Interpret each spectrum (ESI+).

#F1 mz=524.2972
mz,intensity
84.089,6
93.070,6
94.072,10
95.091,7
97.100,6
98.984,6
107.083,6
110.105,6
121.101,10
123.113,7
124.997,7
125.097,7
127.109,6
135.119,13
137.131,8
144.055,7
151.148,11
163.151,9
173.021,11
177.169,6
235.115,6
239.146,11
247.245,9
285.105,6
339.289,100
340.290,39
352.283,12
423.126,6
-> Probably LPS 18:1, C24H46NO9P, as [M+H]+. Eluted at 6.6 min.
Peaks: 93.070 C7H9+ | 97.100 C7H13+ | 98.984 H4O4P+ | 121.101 C9H13+ | 137.131 C10H17+ | 151.148 C11H19+ | 173.021 C3H10O6P+ | 239.146 C10H23O6+ | 339.289 C21H39O3+ | 352.283 C21H38NO3+

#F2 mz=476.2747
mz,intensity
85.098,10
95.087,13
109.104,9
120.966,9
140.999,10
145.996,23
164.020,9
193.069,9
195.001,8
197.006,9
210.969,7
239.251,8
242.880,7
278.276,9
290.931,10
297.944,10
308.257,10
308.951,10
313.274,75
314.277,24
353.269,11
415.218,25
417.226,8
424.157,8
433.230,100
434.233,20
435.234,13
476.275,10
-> Probably LPE 16:0, C21H44NO7P, as [M+Na]+. Eluted at 6.7 min.
Peaks: 195.001 C3H9NaO6P+ | 313.274 C19H37O3+ | 415.218 C19H37NaO6P+ | 433.230 C19H39NaO7P+ | 476.275 C21H44NNaO7P+ (precursor)

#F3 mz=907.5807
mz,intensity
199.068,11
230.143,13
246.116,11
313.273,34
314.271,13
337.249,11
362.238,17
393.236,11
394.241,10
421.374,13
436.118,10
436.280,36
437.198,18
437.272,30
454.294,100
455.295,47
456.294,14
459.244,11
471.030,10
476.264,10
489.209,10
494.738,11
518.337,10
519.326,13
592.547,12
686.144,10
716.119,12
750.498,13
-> Tentative composition C42H89N2O14P2+. A better scan would help confirm this. Eluted at 6.7 min.
Peaks: 518.337 C23H54NO7P2+ | 592.547 C41H70NO+

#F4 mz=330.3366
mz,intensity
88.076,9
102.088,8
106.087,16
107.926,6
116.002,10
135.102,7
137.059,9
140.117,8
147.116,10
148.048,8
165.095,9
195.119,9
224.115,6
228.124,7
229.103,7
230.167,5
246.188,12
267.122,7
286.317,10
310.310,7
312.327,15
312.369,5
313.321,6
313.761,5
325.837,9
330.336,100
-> Tentative composition C20H44NO2+. Eluted at 6.9 min.

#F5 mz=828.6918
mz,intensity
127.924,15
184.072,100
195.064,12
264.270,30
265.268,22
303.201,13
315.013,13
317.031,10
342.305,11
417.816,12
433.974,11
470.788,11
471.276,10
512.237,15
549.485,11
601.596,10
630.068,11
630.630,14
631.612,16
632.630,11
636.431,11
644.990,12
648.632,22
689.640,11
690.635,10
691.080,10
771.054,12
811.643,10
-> Mass differences fit C6H12O6 to 648.632. Eluted at 7.3 min.

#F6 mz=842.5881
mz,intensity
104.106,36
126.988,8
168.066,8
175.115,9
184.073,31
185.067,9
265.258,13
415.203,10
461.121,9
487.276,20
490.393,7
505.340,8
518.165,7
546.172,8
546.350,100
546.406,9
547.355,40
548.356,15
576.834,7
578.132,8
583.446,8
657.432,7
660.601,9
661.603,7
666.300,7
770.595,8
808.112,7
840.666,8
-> Tentatively the lipid PC 38:4;O2 (C46H84NO10P, [M+H]+). Eluted at 7.4 min.
Peaks: 104.106 C5H14NO+ | 126.988 CH3O7+ | 168.066 C8H10NO3+ | 505.340 C30H50O4P+ | 546.406 C33H57NO3P+ | 583.446 C34H64O5P+

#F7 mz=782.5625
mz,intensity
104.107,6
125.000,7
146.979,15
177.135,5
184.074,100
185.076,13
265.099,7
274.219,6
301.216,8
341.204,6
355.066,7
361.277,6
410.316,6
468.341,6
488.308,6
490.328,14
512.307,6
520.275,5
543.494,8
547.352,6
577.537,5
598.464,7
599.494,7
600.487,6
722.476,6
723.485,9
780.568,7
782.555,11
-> Probably PC 36:4, C44H80NO8P, as [M+H]+. A better scan would help confirm this. Eluted at 7.5 min.
Peaks: 104.107 C5H14NO+ | 125.000 C2H6O4P+ | 301.216 C20H29O2+ | 468.341 C23H51NO6P+ | 488.308 C25H47NO6P+ | 490.328 C25H49NO6P+ | 512.307 C27H47NO6P+ | 543.494 C33H67O5+ | 577.537 C41H69O+

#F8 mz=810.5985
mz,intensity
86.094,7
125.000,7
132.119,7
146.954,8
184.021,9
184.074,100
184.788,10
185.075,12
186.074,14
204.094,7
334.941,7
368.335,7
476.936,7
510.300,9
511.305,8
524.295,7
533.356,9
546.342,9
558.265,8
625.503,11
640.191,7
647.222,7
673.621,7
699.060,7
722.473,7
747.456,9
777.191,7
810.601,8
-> Probably PC 38:4, C46H84NO8P, as [M+H]+. Eluted at 7.6 min.
Peaks: 125.000 C2H6O4P+ | 186.074 C8H12NO4+ | 510.300 C27H45NO6P+ | 533.356 C28H54O7P+ | 810.601 C46H85NO8P+ (precursor)

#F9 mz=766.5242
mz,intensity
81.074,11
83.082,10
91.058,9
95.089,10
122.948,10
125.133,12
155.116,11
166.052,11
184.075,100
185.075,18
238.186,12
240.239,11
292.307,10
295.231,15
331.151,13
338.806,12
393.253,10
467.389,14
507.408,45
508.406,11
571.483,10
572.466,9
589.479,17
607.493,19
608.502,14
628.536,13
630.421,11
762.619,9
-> By mass alone: 125.133 C9H17+. Eluted at 7.8 min.

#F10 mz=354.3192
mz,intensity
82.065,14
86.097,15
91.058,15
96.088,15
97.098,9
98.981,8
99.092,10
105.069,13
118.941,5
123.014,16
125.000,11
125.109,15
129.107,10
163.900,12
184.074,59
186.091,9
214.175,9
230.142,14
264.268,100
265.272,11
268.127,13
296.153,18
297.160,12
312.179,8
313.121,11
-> By mass alone: 99.092 C5H11N2+, 86.097 C5H12N+, 82.065 C5H8N+. Eluted at 7.9 min.

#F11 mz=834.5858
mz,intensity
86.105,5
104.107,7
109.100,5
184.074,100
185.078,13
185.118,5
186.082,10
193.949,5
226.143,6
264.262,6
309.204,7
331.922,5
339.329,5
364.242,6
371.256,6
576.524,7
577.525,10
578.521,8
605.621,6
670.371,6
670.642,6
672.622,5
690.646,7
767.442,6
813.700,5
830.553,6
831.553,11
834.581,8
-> Tentatively the lipid PC 36:2;O3 (C44H84NO11P, [M+H]+). A better scan would help confirm this. Eluted at 7.9 min.
Peaks: 104.107 C5H14NO+ | 109.100 C8H13+ | 193.949 C3HNO7P+ | 226.143 C12H20NO3+ | 309.204 C18H29O4+ | 577.525 C34H74O4P+ | 578.521 C33H73NO4P+ | 605.621 C41H81O2+ | 834.581 C44H85NO11P+ (precursor)

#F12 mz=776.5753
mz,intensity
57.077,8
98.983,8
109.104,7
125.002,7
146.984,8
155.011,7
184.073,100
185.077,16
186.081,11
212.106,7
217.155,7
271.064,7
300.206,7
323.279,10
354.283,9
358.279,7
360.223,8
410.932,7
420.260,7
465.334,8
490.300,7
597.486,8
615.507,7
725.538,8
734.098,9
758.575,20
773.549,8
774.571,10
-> Tentatively the lipid PC 34:1;O (C42H82NO9P, [M+H]+). Eluted at 8.1 min.
Peaks: 98.983 H4O4P+ | 146.984 C4H4O4P+ | 465.334 C24H50O6P+ | 615.507 C36H72O5P+

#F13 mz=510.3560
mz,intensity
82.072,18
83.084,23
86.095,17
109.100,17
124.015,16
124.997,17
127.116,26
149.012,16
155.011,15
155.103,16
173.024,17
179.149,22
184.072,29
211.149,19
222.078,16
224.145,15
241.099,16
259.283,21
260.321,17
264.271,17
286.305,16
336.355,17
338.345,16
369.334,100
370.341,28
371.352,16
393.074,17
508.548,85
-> Tentative composition C25H53NO7P+. Eluted at 8.1 min.

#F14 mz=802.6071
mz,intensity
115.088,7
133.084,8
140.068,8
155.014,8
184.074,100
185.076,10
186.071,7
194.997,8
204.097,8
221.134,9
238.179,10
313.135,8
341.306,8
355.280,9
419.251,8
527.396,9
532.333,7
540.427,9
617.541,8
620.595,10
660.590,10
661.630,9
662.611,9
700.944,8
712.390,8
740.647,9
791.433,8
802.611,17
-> By mass alone: 115.088 C5H11N2O+. Eluted at 8.1 min.

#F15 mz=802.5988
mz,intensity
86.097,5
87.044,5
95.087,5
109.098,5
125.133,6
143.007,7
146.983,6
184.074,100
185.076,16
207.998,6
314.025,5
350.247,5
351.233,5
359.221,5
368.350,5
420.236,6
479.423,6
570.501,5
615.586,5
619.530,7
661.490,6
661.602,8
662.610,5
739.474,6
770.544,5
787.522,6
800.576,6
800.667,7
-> Tentatively the lipid PC 36:2;O (C44H84NO9P, [M+H]+). Eluted at 8.2 min.
Peaks: 86.097 C5H12N+ | 87.044 C4H7O2+ | 125.133 C9H17+ | 146.983 C4H4O4P+ | 351.233 C24H31O2+ | 368.350 C23H46NO2+ | 479.423 C27H60O4P+ | 570.501 C34H69NO3P+

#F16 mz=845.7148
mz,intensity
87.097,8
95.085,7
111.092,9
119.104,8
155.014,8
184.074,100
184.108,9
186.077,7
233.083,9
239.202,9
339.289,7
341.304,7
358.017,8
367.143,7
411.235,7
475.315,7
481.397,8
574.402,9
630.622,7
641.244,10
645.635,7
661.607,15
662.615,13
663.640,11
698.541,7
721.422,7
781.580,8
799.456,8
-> Tentatively the lipid SM 43:1;O3 (C48H97N2O7P, [M+H]+). A better scan would help confirm this. Eluted at 8.2 min.
Peaks: 95.085 C7H11+ | 111.092 C6H11N2+ | 184.108 C6H19NO3P+ | 239.202 C15H27O2+ | 475.315 C25H48O6P+ | 662.615 C39H85NO4P+

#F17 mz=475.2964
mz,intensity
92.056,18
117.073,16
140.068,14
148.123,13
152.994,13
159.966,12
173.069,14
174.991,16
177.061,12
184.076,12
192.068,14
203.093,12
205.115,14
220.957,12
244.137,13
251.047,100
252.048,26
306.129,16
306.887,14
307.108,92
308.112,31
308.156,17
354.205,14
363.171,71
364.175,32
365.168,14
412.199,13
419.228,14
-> Tentative composition C28H44O4P+. A better scan would help confirm this. Eluted at 8.3 min.

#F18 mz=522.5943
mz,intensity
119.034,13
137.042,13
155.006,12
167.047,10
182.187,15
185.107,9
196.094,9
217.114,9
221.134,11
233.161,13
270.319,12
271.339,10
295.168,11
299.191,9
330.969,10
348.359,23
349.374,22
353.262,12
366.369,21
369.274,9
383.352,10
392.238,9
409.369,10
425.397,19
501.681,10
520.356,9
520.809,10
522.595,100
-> Tentative composition C36H76N+. A better scan would help confirm this. Much of the strong signal is not assigned to this ion. Eluted at 8.4 min.

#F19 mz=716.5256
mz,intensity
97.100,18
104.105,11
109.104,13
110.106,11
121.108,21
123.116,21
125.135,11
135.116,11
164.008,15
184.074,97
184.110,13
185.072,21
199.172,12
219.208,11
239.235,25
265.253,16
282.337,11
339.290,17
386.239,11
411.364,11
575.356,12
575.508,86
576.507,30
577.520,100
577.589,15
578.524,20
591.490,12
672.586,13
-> Tentative composition C39H75NO8P+. Likely class: Glycerophospholipids. Eluted at 8.4 min.
Peaks: 97.100 C7H13+ | 104.105 C5H14NO+ | 123.116 C9H15+ | 135.116 C10H15+ | 184.110 C6H19NO3P+ | 219.208 C16H27+ | 239.235 C16H31O+ | 265.253 C18H33O+ | 576.507 C33H71NO4P+ | 577.520 C37H69O4+ | 591.490 C37H68O3P+

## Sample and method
Source given for the study: Homo sapiens
Acquired on: maXis
Preparation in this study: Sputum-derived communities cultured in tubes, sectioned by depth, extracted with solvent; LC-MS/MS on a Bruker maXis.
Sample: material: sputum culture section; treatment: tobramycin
Project: 3D WinCF Tubes
Accession: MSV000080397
